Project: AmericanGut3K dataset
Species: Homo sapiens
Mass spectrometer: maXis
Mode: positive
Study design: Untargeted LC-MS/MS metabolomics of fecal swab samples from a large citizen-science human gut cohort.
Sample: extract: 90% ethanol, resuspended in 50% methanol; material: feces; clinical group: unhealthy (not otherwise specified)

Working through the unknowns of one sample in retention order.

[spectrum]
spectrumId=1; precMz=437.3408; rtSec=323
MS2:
437.342 (100) [C30H45O2+ (precursor)] | 161.130 (20) | 285.219 (19) [C20H29O+] | 419.324 (18) | 189.162 (15) [C14H21+] | 135.115 (12) | 157.100 (11) [C12H13+] | 213.165 (11) [C16H21+]
119.085 (10) [C9H11+] | 139.110 (9) [C9H15O+]
Ion formula probably C30H45O2+. A better scan would help confirm this. Estimated probability 0.79.

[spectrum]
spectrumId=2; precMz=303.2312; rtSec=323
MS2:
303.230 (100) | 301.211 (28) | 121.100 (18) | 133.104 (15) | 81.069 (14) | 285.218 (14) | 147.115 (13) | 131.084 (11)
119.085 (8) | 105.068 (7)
Ion formula probably C20H31O2+.

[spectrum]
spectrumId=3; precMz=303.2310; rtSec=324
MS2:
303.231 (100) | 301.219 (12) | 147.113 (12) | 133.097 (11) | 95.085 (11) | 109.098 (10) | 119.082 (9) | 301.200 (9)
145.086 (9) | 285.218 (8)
Composition C20H31O2+; not identified further.

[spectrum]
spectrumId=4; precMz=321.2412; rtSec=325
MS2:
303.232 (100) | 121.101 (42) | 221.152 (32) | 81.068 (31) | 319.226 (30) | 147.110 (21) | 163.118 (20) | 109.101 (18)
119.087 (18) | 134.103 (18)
Composition C20H33O3+; not identified further.

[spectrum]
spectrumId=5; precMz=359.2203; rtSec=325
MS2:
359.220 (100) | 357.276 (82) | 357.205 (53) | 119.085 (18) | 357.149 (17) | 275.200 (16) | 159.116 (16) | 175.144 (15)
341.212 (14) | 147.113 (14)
Ion formula probably C22H31O4+.

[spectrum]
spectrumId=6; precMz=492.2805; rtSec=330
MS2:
175.147 (100) [C13H19+] | 415.231 (47) [C21H35O8+ loss of C2H7NO2] | 119.085 (17) [C9H11+] | 176.152 (14) | 133.097 (13) | 355.209 (10) [C19H31O6+] | 357.276 (9) | 416.235 (9)
489.363 (7) | 413.250 (6) [C22H37O7+ loss of CH5NO3]
Likely formula C23H38O10 ([M+NH4]+, ion C23H42NO10+). A better scan would help confirm this. Estimated probability 0.87.

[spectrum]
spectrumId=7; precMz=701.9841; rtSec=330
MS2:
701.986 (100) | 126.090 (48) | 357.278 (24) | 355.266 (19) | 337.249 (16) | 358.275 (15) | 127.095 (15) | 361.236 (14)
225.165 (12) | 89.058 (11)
Fragments with one fitting formula: 89.058 C4H9O2+. Often a marker: 89.058 (polyethylene glycol unit); isomers are possible. Formula: undetermined. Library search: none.

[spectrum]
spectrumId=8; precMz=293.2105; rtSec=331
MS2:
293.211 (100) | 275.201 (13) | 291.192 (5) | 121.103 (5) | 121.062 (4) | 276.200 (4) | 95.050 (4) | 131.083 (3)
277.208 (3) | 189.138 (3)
Composition C18H29O3+; not identified further.

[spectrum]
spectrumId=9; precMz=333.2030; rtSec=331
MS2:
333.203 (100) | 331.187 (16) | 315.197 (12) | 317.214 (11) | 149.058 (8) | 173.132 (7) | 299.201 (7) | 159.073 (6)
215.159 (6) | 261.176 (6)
Ion formula probably C20H29O4+. A better scan would help confirm this.

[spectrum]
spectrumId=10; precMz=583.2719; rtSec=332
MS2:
583.276 (100) [C27H44NaO12+ (precursor)] | 581.292 (70) | 523.250 (31) [C25H40NaO10+ loss of C2H4O2] | 521.267 (18) [C26H42NaO9+ loss of CH2O3] | 403.217 (13) [C16H35O11+] | 201.166 (13) | 463.215 (12) | 401.226 (11) [C22H34NaO5+]
173.131 (10) | 405.240 (9)
Ion formula probably C27H44NaO12+. A better scan would help confirm this. Estimated probability 0.79.

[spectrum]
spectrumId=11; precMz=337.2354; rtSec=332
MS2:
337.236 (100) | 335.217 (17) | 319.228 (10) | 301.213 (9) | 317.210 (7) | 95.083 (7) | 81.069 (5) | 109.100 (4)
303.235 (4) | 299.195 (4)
Composition C20H33O4+; not identified further.

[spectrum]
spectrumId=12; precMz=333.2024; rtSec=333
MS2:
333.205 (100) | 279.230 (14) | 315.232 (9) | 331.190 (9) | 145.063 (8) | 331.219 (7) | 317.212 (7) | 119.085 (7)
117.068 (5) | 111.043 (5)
Ion formula probably C20H29O4+. A better scan would help confirm this.

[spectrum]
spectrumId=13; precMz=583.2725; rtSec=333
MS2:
583.275 (100) [C29H43O12+ (precursor)] | 581.295 (47) | 403.209 (24) [C23H31O6+] | 521.268 (19) [C28H41O9+ loss of CH2O3] | 463.232 (17) [C25H35O8+] | 144.064 (14) | 201.165 (14) [C15H21+] | 523.256 (12) [C27H39O10+ loss of C2H4O2]
462.249 (11) | 343.186 (9)
Ion formula probably C29H43O12+. Estimated probability 0.57.

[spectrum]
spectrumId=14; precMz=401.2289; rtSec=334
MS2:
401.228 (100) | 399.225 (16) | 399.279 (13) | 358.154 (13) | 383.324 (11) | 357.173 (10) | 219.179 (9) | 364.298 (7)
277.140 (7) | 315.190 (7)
Formula: undetermined. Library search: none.

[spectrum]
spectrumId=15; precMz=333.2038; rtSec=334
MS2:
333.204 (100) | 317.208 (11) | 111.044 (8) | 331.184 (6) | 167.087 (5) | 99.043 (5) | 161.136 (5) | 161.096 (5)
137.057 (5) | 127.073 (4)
Ion formula probably C20H29O4+. A better scan would help confirm this.

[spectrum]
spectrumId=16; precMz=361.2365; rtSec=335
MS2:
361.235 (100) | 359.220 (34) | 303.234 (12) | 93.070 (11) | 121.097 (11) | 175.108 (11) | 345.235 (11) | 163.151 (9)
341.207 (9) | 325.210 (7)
Ion formula probably C22H33O4+.

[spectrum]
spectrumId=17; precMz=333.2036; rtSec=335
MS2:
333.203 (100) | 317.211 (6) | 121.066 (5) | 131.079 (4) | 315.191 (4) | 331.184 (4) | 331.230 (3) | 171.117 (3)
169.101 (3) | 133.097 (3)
Ion formula probably C18H30NaO4+. Another ion of the same compound would help confirm this.

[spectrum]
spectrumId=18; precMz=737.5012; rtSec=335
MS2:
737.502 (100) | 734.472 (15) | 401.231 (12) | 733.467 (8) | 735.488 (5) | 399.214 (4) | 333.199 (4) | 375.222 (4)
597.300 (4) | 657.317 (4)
Ion formula probably C36H74NaO13+. Another ion of the same compound would help confirm this.

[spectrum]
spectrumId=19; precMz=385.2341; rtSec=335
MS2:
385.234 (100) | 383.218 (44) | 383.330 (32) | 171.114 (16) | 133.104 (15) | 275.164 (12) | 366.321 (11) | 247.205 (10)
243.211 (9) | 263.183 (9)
Ion formula probably C22H34NaO4+.

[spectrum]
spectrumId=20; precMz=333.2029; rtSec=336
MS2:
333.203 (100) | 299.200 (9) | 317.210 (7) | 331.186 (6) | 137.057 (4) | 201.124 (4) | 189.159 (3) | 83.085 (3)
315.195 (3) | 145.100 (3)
Ion formula probably C20H29O4+. A better scan would help confirm this.

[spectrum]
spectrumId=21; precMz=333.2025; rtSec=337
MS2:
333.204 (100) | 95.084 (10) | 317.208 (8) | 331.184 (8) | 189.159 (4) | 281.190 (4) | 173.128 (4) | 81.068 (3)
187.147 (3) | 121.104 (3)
Ion formula probably C20H29O4+. A better scan would help confirm this.

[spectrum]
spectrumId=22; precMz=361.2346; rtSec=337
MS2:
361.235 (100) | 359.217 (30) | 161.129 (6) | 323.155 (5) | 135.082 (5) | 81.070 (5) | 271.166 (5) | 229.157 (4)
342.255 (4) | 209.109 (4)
Ion formula probably C20H34NaO4+. A better scan would help confirm this.

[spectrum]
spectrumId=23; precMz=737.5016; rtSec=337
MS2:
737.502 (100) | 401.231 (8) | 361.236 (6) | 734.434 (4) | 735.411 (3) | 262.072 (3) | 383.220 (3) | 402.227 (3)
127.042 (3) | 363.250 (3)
Ion formula probably C36H74NaO13+. Another ion of the same compound would help confirm this.

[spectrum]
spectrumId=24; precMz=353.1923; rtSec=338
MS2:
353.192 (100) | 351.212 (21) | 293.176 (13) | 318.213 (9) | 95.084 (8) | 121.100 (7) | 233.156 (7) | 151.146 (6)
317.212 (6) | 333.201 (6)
Ion formula probably C17H30NaO6+. A better scan would help confirm this.

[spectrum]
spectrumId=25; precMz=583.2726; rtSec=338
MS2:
583.271 (100) [C27H44NaO12+ (precursor)] | 201.162 (37) | 581.295 (21) | 523.257 (17) [C27H39O10+ loss of H5NaO2] | 159.115 (12) | 463.232 (11) | 173.137 (9) | 202.168 (8)
521.269 (7) [C26H42NaO9+ loss of CH2O3] | 283.166 (7)
Ion formula probably C27H44NaO12+. A better scan would help confirm this. Estimated probability 0.81.

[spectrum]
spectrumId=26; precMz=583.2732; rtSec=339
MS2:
583.274 (100) [C27H44NaO12+ (precursor)] | 201.162 (23) | 523.248 (16) [C25H40NaO10+ loss of C2H4O2] | 581.292 (15) | 145.101 (8) [C11H13+] | 524.254 (8) | 463.234 (7) | 521.272 (6) [C26H42NaO9+ loss of CH2O3]
401.229 (5) | 343.190 (4) [C19H28NaO4+]
Likely formula C27H44O12 ([M+Na]+, ion C27H44NaO12+). Estimated probability 0.71.

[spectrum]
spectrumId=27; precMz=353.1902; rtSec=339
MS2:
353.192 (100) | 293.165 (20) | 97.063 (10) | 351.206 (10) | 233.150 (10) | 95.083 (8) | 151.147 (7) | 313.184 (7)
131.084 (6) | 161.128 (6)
Composition C17H30NaO6+; not identified further. A better scan would help confirm this.

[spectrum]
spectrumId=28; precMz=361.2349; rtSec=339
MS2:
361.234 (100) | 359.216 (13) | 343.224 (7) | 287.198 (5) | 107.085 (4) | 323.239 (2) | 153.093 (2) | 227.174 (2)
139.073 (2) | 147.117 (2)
Ion formula probably C20H34NaO4+. A better scan would help confirm this.

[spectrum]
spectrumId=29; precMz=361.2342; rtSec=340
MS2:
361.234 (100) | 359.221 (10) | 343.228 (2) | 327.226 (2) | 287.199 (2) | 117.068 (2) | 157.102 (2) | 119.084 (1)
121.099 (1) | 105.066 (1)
Ion formula probably C20H34NaO4+. A better scan would help confirm this.

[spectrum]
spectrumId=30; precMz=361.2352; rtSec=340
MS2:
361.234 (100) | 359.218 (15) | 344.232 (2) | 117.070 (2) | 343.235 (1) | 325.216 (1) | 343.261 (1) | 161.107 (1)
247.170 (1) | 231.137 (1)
Ion formula probably C20H34NaO4+. A better scan would help confirm this.
